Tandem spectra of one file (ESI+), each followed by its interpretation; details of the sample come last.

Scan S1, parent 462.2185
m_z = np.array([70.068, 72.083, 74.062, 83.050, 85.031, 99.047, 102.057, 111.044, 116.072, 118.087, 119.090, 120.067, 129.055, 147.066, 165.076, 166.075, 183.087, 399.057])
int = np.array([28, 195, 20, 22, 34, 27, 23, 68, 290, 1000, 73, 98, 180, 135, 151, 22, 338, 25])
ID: By mass alone: 120.067 C4H10NO3+, 118.087 C5H12NO2+, 116.072 C5H10NO2+. Formula candidates: C17H36NO13+ (68% of fragment height). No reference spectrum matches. tR 17 s.

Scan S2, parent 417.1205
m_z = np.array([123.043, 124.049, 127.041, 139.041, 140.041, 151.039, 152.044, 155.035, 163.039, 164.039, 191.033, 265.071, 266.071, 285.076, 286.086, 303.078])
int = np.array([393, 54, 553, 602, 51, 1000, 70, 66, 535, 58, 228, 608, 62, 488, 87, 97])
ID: Best ion formula, uncertain: C21H21O9+. tR 222 s.
Annotated peaks: m/z 285.076 C16H13O5+; m/z 265.071 C13H13O6+; m/z 163.039 C9H7O3+; m/z 155.035 C7H7O4+; m/z 151.039 C8H7O3+; m/z 139.041 C7H7O3+

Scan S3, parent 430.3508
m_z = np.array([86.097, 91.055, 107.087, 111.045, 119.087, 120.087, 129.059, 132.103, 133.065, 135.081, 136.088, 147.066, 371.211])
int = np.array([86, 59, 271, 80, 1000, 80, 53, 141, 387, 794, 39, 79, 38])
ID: Formula candidates: C24H48NO5+ (87% of fragment height). Under C24H48NO5+: main product ions: 147.066 C6H11O4+, 135.081 C9H11O+, 133.065 C9H9O+, 119.087 C9H11+, 111.045 C6H7O2+, 107.087 C8H11+, 91.055 C7H7+. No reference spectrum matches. tR 377 s.

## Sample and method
Source given for the study: food metagenome
Instrument: maXis
Study design: Global FoodOmics survey of thousands of food and beverage samples, ethanol-extracted and profiled by untargeted LC-MS/MS. It includes a cider fermentation time series of apple juice and skin sampled over fermentation days across orchards and apple varieties.
Material: food
Method: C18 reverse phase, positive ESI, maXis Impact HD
Extract: ethanol-water
Project: GFOP - Food - Plate1-26;28
